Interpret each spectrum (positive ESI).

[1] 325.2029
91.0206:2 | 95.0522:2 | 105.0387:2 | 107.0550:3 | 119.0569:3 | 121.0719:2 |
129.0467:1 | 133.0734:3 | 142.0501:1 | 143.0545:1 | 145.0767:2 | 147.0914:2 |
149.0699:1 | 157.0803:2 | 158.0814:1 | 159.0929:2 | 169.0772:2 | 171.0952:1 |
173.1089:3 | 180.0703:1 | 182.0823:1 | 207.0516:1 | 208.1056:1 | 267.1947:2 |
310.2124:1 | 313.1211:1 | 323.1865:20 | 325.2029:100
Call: No formula scored well. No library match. tR 321 s.

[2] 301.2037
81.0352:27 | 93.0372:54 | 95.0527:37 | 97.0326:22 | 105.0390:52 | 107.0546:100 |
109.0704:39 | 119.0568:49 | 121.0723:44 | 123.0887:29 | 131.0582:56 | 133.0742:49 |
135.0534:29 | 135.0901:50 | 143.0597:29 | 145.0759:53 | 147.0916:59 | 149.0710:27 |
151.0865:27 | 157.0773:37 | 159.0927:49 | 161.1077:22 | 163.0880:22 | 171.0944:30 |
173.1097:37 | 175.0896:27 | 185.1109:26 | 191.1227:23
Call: Low-mass fragments fit 161.1077 C10H13N2+, 151.0865 C8H11N2O+, 145.0759 C9H9N2+. No formula scored well. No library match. tR 322 s.

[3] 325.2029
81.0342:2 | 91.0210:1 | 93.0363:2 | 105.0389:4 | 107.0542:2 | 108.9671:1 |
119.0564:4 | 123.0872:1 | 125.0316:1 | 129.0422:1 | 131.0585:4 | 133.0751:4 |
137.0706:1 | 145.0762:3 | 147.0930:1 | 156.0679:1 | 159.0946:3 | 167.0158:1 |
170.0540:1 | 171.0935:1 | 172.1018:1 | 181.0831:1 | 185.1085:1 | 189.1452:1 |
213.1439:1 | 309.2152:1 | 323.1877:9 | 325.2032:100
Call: Low-mass fragments fit 145.0762 C9H9N2+, 137.0706 C7H9N2O+. No formula scored well. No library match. tR 323 s.

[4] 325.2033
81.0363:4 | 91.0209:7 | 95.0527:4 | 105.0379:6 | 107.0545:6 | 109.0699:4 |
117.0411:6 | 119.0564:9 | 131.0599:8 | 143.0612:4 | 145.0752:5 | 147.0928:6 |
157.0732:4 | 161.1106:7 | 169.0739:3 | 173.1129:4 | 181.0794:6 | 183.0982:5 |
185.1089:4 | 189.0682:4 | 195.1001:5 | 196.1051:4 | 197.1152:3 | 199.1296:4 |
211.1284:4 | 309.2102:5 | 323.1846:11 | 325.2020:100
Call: No formula scored well. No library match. tR 325 s.

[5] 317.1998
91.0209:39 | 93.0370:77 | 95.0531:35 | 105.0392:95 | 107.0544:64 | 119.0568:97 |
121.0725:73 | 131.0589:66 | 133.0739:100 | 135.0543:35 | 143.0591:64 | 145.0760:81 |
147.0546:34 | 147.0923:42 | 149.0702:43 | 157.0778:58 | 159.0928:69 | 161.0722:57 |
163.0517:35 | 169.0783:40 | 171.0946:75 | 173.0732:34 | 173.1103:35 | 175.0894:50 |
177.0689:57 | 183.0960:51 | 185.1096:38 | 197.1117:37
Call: Low-mass fragments fit 145.0760 C9H9N2+. No formula scored well. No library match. tR 325 s.

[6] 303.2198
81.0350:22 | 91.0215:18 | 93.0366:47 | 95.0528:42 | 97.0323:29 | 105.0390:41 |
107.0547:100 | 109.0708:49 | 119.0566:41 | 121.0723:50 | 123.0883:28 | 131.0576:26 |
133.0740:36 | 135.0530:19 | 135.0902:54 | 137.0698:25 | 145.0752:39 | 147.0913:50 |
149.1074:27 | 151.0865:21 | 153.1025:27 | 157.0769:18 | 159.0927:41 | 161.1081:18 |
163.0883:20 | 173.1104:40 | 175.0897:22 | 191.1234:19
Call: Low-mass fragments fit 153.1025 C8H13N2O+, 149.1074 C9H13N2+. No formula scored well. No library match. tR 326 s.

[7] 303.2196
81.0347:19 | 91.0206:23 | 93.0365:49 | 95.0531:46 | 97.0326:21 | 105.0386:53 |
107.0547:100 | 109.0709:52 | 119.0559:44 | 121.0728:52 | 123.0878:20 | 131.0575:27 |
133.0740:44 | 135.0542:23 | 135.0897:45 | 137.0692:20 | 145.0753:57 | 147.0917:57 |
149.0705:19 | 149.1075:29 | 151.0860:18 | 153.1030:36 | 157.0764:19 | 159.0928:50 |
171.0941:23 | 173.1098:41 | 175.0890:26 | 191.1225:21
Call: Low-mass fragments fit 157.0764 C10H9N2+, 149.1075 C9H13N2+. No formula scored well. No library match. tR 327 s.

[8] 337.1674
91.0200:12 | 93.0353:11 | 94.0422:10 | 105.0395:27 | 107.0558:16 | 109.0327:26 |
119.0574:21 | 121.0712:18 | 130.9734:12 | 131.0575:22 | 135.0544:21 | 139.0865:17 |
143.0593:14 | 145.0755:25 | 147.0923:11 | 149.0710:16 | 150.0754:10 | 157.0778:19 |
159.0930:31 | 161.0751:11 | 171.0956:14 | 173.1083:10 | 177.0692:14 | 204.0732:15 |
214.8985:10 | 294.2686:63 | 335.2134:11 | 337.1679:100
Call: Low-mass fragments fit 145.0755 C9H9N2+, 139.0865 C7H11N2O+. No formula scored well. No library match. tR 328 s.

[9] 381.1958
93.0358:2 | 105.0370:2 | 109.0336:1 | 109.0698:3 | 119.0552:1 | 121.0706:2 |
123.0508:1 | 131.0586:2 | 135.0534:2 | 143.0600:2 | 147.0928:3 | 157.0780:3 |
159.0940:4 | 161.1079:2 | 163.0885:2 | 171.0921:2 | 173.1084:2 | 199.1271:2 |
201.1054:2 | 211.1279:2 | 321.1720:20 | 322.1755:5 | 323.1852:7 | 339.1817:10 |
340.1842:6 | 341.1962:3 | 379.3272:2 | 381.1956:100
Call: Low-mass fragments fit 171.0921 C11H11N2+, 143.0600 C9H7N2+. No formula scored well. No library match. tR 329 s.

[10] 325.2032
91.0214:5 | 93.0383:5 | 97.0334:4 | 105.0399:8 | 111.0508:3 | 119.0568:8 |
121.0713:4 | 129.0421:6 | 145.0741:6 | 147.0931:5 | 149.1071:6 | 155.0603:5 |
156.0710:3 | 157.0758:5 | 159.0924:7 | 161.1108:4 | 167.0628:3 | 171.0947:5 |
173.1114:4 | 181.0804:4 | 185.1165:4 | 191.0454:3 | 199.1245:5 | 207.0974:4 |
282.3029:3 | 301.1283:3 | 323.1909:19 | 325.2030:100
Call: Low-mass fragments fit 157.0758 C10H9N2+, 149.1071 C9H13N2+. No formula scored well. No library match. tR 330 s.

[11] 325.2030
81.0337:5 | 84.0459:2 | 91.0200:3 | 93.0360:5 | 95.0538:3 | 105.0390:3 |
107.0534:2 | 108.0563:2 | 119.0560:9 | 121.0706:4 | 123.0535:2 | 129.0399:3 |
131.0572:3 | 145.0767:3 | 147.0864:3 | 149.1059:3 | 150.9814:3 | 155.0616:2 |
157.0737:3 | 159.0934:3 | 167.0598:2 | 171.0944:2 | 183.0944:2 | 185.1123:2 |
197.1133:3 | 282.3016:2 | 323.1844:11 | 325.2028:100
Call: Low-mass fragments fit 81.0337 C5H5O+. No formula scored well. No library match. tR 331 s.

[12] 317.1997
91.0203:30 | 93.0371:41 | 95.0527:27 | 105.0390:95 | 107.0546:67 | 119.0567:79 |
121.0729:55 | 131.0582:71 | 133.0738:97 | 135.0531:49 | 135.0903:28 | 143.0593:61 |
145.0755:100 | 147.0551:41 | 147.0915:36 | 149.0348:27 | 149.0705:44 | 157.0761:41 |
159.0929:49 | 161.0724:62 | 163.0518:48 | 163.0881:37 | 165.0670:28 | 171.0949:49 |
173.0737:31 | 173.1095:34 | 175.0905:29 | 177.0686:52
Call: Low-mass fragments fit 157.0761 C10H9N2+, 145.0755 C9H9N2+. No formula scored well. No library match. tR 331 s.

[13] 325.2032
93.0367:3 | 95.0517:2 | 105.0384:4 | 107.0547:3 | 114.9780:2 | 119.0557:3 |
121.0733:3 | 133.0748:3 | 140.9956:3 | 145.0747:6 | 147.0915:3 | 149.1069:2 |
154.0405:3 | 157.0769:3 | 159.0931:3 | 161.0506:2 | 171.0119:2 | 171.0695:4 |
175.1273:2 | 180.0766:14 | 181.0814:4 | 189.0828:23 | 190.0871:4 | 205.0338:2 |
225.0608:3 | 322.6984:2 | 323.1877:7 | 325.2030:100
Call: Low-mass fragments fit 149.1069 C9H13N2+. No formula scored well. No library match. tR 333 s.

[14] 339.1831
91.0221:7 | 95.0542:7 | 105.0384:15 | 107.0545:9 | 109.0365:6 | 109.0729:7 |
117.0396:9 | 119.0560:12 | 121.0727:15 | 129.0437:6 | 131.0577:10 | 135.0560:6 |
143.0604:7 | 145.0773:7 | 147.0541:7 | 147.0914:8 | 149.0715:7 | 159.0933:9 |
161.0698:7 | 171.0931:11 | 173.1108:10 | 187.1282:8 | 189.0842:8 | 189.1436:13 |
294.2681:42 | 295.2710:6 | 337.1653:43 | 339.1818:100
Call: Low-mass fragments fit 143.0604 C9H7N2+. No formula scored well. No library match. tR 333 s.

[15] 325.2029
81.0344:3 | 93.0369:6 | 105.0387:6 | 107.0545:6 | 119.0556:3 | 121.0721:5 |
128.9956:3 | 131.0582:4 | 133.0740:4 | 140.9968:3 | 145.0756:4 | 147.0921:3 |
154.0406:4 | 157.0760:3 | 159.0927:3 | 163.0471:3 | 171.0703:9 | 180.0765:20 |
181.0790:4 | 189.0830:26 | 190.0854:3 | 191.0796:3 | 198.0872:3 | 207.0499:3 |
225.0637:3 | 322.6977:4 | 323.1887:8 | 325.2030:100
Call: Low-mass fragments fit 157.0760 C10H9N2+, 145.0756 C9H9N2+. No formula scored well. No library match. tR 336 s.

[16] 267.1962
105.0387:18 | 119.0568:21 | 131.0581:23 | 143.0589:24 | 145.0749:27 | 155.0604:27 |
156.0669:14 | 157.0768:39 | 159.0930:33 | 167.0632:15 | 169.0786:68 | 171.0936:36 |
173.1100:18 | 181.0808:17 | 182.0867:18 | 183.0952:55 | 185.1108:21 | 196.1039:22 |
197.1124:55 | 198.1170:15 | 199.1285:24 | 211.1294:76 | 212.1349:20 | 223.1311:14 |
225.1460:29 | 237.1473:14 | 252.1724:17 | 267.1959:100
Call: No formula scored well. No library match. tR 338 s.

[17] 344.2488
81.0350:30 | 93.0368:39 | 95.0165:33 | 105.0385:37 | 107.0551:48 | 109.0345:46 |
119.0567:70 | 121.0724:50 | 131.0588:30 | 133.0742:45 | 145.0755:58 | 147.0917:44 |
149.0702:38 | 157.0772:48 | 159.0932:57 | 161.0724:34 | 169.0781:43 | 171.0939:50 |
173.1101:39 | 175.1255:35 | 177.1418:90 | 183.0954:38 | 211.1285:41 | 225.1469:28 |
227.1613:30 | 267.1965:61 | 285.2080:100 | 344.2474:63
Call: No formula scored well. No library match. tR 339 s.

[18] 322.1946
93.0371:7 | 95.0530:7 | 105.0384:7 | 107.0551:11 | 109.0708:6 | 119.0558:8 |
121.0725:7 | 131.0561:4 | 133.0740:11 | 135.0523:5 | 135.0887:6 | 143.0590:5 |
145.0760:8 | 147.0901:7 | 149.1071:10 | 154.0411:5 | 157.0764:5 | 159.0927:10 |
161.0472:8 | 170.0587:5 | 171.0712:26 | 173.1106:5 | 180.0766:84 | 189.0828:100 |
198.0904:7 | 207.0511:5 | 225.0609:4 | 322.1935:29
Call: Low-mass fragments fit 149.1071 C9H13N2+, 145.0760 C9H9N2+. No formula scored well. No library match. tR 339 s.

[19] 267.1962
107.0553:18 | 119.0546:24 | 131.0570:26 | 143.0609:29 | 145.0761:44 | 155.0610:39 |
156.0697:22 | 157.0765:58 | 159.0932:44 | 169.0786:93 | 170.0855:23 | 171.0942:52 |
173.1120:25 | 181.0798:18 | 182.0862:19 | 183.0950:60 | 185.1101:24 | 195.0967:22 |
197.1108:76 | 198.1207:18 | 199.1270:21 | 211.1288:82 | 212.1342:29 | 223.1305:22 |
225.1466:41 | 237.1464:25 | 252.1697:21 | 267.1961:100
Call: No formula scored well. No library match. tR 340 s.

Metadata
Organism: Sarcophyton glaucum
Mass spectrometer: maXis
Study design: Extracts of soft corals collected around an island in Indonesia were profiled by LC-MS/MS for molecular networking of diterpenoids such as cembranes. Samples are individual coral colonies plus reference samples, with no experimental intervention.
Sample metadata: material: soft coral, dried; method: C18 reverse phase, ESI positive, maXis; extract: dichloromethane-methanol (1:1); setting: marine, 5-30 m depth
Project: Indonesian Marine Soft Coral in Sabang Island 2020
Tags: Diterpenoid, Cembrane, Sabang Island
